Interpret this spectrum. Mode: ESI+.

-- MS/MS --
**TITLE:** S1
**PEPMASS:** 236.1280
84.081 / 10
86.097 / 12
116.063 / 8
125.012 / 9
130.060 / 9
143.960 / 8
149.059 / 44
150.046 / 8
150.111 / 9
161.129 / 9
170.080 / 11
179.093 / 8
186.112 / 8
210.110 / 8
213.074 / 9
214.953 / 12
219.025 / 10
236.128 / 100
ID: Best ion formula, uncertain: C13H18NO3+. Retention 112 s.

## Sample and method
Organism or sample type: Mus musculus
Instrument: maXis
Project: CalTech murine model autism study
Repository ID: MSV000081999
